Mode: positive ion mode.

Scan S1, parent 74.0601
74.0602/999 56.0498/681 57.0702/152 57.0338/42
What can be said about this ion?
Likely formula C3H7NO ([M+H]+, ion C3H8NO+). RT = 4.3 min.
Ranked candidates for C3H7NO [M+H]+: 0.51 Aminoacetone, CC(=O)CN | 0.49 something else
Fragment ions: m/z 56.0498 C3H6N+ (loss of H2O) | m/z 57.0338 C3H5O+ (loss of NH3) | m/z 74.0602 precursor

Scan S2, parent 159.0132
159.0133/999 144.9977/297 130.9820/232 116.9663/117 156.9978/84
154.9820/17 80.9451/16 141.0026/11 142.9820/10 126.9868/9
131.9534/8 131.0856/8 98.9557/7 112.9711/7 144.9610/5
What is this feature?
Likely inorganic or metal-containing ion. A better scan would help confirm this. RT = 4.2 min

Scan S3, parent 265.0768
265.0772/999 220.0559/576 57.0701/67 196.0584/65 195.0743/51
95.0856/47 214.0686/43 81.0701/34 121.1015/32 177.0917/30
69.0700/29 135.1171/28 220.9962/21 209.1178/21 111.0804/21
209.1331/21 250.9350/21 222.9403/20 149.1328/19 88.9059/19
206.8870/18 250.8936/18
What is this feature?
Tentatively N(6)-trifluoroacetyl-lysine, NC(CCCCNC(=O)C(F)(F)F)C(=O)O (C8H13F3N2O3, [M+Na]+). Another ion of the same compound would help confirm this. RT = 4.3 min.
Fragment ions: m/z 57.0701 C4H9+ | m/z 69.0700 C5H9+ | m/z 81.0701 C6H9+ | m/z 95.0856 C7H11+ | m/z 196.0584 C7H9F3NO2+ (loss of CH4NNaO) | m/z 214.0686 C7H11F3NO3+ (loss of CH2NNa) | m/z 220.0559 C7H10F3NNaO2+ (loss of CH3NO) | m/z 265.0772 precursor

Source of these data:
Mass spectrometer: Q Exactive HF
Extract: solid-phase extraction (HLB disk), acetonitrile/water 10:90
Material: river surface water
Setting: river, Luxembourg monitoring
Method: LC-HRMS Q Exactive HF, positive mode
Data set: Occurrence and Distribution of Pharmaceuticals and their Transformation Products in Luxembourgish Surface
